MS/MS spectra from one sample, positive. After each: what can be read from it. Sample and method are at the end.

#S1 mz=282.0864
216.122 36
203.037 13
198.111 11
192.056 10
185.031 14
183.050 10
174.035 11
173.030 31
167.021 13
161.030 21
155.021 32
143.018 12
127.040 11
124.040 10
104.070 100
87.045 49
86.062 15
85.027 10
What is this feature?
Low-mass fragments fit 124.040 C6H6NO2+, 104.070 C4H10NO2+, 85.027 C4H5O2+. Formula: undetermined. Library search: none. Retention 16 s.

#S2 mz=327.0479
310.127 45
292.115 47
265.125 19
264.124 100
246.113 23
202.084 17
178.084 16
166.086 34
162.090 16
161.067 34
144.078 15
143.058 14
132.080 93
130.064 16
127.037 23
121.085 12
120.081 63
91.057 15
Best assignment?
Low-mass fragments fit 120.081 C8H10N+. Commonly read as 120.081 (phenylalanine immonium), though other structures fit. Formula: undetermined. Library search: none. Retention 30 s.

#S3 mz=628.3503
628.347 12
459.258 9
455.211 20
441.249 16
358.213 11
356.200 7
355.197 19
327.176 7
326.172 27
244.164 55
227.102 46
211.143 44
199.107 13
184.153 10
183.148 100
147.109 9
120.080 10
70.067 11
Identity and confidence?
Low-mass fragments fit 120.080 C8H10N+. Formula: undetermined. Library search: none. Retention 247 s.

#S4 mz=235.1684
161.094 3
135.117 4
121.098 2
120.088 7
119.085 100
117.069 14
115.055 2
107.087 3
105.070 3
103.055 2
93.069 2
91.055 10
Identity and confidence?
Likely formula C15H22O2 ([M+H]+, ion C15H23O2+). Confidence 0.80. Retention 271 s.

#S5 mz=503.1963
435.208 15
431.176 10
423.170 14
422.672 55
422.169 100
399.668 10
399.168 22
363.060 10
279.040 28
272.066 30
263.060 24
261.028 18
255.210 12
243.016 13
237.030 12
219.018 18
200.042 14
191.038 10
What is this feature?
Formula: undetermined. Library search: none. Retention 288 s.

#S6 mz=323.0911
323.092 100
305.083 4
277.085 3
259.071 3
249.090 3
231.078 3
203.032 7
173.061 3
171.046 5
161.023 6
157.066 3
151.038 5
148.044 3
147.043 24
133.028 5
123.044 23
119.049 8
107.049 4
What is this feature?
Precursor loses CH2O2 to 277.085, C2H2O3 to 249.090. Likely formula C19H14O5 ([M+H]+, ion C19H15O5+). Confidence 0.76. Retention 293 s.

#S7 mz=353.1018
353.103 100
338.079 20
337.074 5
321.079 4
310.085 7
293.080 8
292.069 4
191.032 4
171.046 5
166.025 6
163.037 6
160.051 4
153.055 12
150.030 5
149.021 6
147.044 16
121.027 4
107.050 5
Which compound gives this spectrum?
Precursor loses C2H4O2 to 293.080. Formula: undetermined. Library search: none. Retention 295 s.

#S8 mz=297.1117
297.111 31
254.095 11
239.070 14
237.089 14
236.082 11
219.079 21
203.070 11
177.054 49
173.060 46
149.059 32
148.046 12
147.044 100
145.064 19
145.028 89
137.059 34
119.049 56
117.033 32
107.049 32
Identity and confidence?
Precursor loses C2H4O2 to 237.089. Main product ions: 147.044 C9H7O2+, 145.028 C9H5O2+. Likely COc1cc(C=CC(=O)C=Cc2ccc(O)cc2)ccc1O (C18H16O4, [M+H]+). Confidence 0.72. Retention 309 s.
Chance of each structure for C18H16O4 [M+H]+: COc1cc(C=CC(=O)C=Cc2ccc(O)cc2)ccc1O (0.72); none of these (0.28)

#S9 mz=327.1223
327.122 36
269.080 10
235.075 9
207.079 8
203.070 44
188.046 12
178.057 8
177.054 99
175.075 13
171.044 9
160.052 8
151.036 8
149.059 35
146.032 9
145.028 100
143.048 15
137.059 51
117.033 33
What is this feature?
[M+H]+ of C19H18O5; best candidate, uncertain: 1,5-Bis(4-hydroxy-3-methoxyphenyl)-1,4-pentadien-3-one, COc1cc(C=CC(=O)C=Cc2ccc(O)c(OC)c2)ccc1O. Class: Cinnamic acids and derivatives. Confidence 0.58. Retention 314 s.
Chance of each structure for C19H18O5 [M+H]+: 1,5-Bis(4-hydroxy-3-methoxyphenyl)-1,4-pentadien-3-one, COc1cc(C=CC(=O)C=Cc2ccc(O)c(OC)c2)ccc1O (0.58); 1,5-bis(2-hydroxy-5-methoxyphenyl)penta-1,4-dien-3-one, COc1ccc(O)c(C=CC(=O)C=Cc2cc(OC)ccc2O)c1 (0.09); none of these (0.33)

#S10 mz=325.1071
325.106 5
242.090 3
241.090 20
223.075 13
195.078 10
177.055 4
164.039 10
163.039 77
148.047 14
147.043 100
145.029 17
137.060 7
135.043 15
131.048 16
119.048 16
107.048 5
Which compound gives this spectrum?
[M+H]+ of C19H16O5; best candidate, uncertain: O=C(C=Cc1ccc(O)cc1)CC(=O)C=Cc1ccc(O)c(O)c1. Class: Diarylheptanoids. Confidence 0.52. Retention 334 s.
Chance of each structure for C19H16O5 [M+H]+: O=C(C=Cc1ccc(O)cc1)CC(=O)C=Cc1ccc(O)c(O)c1 (0.52); O=C(C=Cc1ccccc1O)C=C(O)C=Cc1ccc(O)c(O)c1 (0.06); O=C(C=Cc1ccc(O)cc1)CC(=O)C=Cc1c(O)cccc1O (0.04); none of these (0.38)

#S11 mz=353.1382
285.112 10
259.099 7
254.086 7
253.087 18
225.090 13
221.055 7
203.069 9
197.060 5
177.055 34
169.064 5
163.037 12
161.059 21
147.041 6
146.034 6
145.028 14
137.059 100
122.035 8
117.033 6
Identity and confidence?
Formula: undetermined. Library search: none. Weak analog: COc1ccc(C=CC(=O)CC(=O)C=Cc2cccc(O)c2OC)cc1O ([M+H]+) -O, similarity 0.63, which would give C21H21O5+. Retention 338 s.

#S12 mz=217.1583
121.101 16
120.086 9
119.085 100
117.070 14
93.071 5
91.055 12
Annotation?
Fragments: 121.101 C9H13+, 119.085 C9H11+, 117.070 C9H9+, 91.055 C7H7+. [M+H]+ of C15H20O; a weak lead is ar-Turmerone, CC(C)=CC(=O)CC(C)c1ccc(C)cc1 or something close to it. Class: Prenol lipids. Confidence 0.50. Retention 339 s.
Chance of each structure for C15H20O [M+H]+: ar-Turmerone, CC(C)=CC(=O)CC(C)c1ccc(C)cc1 (0.46); none of these (0.54)

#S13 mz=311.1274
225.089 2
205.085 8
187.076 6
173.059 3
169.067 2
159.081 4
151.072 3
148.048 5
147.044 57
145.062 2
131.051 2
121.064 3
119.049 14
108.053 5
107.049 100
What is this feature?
[M+H]+ of C19H18O4; best candidate, uncertain: 5-hydroxy-1,7-bis(4-hydroxyphenyl)hepta-4,6-dien-3-one, O=C(C=C(O)C=Cc1ccc(O)cc1)CCc1ccc(O)cc1. Class: Diarylheptanoids. Confidence 0.70. Retention 354 s.
Chance of each structure for C19H18O4 [M+H]+: 5-hydroxy-1,7-bis(4-hydroxyphenyl)hepta-4,6-dien-3-one, O=C(C=C(O)C=Cc1ccc(O)cc1)CCc1ccc(O)cc1 (0.70); O=C1C=C(c2ccc(O)cc2)OC(CCc2ccc(O)cc2)C1 (0.05); none of these (0.25)

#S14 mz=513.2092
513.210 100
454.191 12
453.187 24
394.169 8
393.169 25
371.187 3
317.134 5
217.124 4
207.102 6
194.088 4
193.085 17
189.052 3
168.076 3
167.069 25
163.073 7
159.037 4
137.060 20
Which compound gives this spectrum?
Precursor loses C2H4O2 to 453.187. [M+Na]+ of C26H34O9; best candidate, uncertain: COc1cc(CCC(CC(CCc2cc(OC)c(O)c(OC)c2)OC(C)=O)OC(C)=O)ccc1O. Class: Diarylheptanoids. Confidence 0.66. Retention 354 s.
Chance of each structure for C26H34O9 [M+Na]+: COc1cc(CCC(CC(CCc2cc(OC)c(O)c(OC)c2)OC(C)=O)OC(C)=O)ccc1O (0.66); none of these (0.34)

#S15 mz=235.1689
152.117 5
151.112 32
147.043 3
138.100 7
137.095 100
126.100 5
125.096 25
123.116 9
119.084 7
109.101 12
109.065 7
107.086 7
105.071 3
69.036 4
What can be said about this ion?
Likely formula C15H22O2 ([M+H]+, ion C15H23O2+). Confidence 0.88. Retention 355 s.
Chance of each structure for C15H22O2 [M+H]+: CC(C)=CC(=O)CC(C)C1CCC(C)=CC1=O (0.29); none of these (0.71)

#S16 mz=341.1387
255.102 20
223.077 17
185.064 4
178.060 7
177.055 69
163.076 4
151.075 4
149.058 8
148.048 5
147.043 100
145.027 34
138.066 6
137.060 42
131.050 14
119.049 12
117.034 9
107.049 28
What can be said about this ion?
[M+H]+ of C20H20O5; best candidate, uncertain: COc1cc(C=CC(=O)CC(=O)CCc2ccc(O)cc2)ccc1O. Class: Diarylheptanoids. Confidence 0.52. Retention 359 s.
Chance of each structure for C20H20O5 [M+H]+: COc1cc(C=CC(=O)CC(=O)CCc2ccc(O)cc2)ccc1O (0.52); none of these (0.48)

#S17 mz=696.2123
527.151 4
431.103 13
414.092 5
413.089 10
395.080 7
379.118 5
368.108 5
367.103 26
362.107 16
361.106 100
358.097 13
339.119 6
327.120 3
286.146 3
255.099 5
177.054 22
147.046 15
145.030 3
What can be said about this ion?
Main product ions: 367.103 C17H19O9+, 361.106 C22H17O5+, 358.097 C11H20NO12+, 177.054 C10H9O3+. Ion formula probably C31H38NO17+. Confidence 0.53. Retention 364 s.

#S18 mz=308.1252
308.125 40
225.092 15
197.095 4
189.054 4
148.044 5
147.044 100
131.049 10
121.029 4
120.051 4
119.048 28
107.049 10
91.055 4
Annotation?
Likely Piperine, O=C(C=CC=Cc1ccc2c(c1)OCO2)N1CCCCC1 (C17H19NO3, [M+Na]+). Class: Benzodioxoles. Another ion of the same compound would help confirm this. Confidence 0.85. Retention 365 s.

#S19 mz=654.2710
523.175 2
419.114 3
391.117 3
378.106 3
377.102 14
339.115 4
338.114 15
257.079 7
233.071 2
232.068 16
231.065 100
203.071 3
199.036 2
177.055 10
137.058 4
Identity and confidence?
Ranked ion formulas (unconfirmed): C26H44N3O16+, score 0.09. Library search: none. Retention 390 s.

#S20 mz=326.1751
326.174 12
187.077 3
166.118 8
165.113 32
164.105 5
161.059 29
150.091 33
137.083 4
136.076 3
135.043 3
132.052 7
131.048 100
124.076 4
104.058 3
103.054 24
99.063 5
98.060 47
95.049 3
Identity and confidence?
[M+H]+ of C20H23NO3; best candidate, uncertain: O=C(C=CC=CCCC=Cc1ccc2c(c1)OCO2)N1CCCC1. Class: Benzodioxoles. Confidence 0.70. Retention 398 s.
Chance of each structure for C20H23NO3 [M+H]+: O=C(C=CC=CCCC=Cc1ccc2c(c1)OCO2)N1CCCC1 (0.70); none of these (0.30)

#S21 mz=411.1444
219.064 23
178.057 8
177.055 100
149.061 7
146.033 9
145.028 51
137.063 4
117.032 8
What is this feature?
Main product ions: 219.064 C12H11O4+, 177.055 C10H9O3+, 145.028 C9H5O2+. Likely formula C23H22O7 ([M+H]+, ion C23H23O7+). Confidence 0.70. Retention 419 s.
Chance of each structure for C23H22O7 [M+H]+: COc1cc(C=CC(=O)CC(=O)C=Cc2ccc(OC(C)=O)c(OC)c2)ccc1O (0.28); COc1cc(C=CC(=O)CC(=O)C=Cc2ccc(O)c(OCC(C)=O)c2)ccc1O (0.05); COc1cc(C=CC(=O)C(C(C)=O)C(=O)C=Cc2ccc(O)c(OC)c2)ccc1O (0.04); none of these (0.63)

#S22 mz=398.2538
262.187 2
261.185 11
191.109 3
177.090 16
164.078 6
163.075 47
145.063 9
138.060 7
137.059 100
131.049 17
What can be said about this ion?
[M+NH4]+ of C21H32O6; a weak lead is Diacetoxy-6-gingerdiol, CCCCCC(CC(CCc1ccc(O)c(OC)c1)OC(C)=O)OC(C)=O or something close to it. Class: Fatty Acyls. Confidence 0.65. Retention 424 s.
Chance of each structure for C21H32O6 [M+NH4]+: Diacetoxy-6-gingerdiol, CCCCCC(CC(CCc1ccc(O)c(OC)c1)OC(C)=O)OC(C)=O (0.65); none of these (0.35)

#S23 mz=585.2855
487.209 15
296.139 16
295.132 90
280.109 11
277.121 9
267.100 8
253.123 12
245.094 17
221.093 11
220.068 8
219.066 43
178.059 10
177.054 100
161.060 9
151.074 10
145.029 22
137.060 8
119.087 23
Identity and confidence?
Likely formula C36H40O7 ([M+H]+, ion C36H41O7+). Class: Diarylheptanoids. Confidence 0.76. Retention 429 s.

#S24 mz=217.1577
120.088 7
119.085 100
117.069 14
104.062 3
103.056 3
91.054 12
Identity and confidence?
[M+H]+ of C15H20O; a weak lead is ar-Turmerone, CC(C)=CC(=O)CC(C)c1ccc(C)cc1 or something close to it. Class: Prenol lipids. Confidence 0.50. Retention 430 s.
Chance of each structure for C15H20O [M+H]+: ar-Turmerone, CC(C)=CC(=O)CC(C)c1ccc(C)cc1 (0.47); none of these (0.53)

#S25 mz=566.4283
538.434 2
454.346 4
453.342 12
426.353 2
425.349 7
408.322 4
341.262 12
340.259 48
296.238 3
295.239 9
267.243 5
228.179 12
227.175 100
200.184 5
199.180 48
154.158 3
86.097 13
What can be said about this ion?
Main product ions: 227.175 C12H23N2O2+, 199.180 C11H23N2O+. [M+H]+ of C30H55N5O5; a weak lead is Viscumamide, CCC(C)C1NC(=O)C(CC(C)C)NC(=O)C(C(C)CC)NC(=O)C(CC(C)C)NC(=O)C(CC(C)C)NC1=O or something close to it. Class: Carboxylic acids and derivatives. Confidence 0.52. Retention 432 s.
Chance of each structure for C30H55N5O5 [M+H]+: CC(C)CC1NC(=O)C(CC(C)C)NC(=O)C(CC(C)C)NC(=O)C(CC(C)C)NC(=O)C(CC(C)C)NC1=O (0.19); Viscumamide, CCC(C)C1NC(=O)C(CC(C)C)NC(=O)C(C(C)CC)NC(=O)C(CC(C)C)NC(=O)C(CC(C)C)NC1=O (0.13); Clavatustide C, CCC(C)C1NC(=O)C(CC(C)C)NC(=O)C(CC(C)C)NC(=O)C(CC(C)C)NC(=O)C(C(C)CC)NC1=O (0.07); Cyclo-(L-Ile-Leu-Leu-Leu-Leu), CCC(C)C1NC(=O)C(CC(C)C)NC(=O)C(CC(C)C)NC(=O)C(CC(C)C)NC(=O)C(CC(C)C)NC1=O (0.07); none of these (0.54)

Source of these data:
Source given for the study: food metagenome
Mass spectrometer: maXis
Material: tumeric golden-milk; brand rebbl; packaging plastic bottle; purchased from Jimbo's the forum in Leucadia; stored in refr
Extract: ethanol extraction
Method: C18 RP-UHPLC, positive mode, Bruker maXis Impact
Beverage category: plant
Study: GFOP beverage
Tags: food, beverage
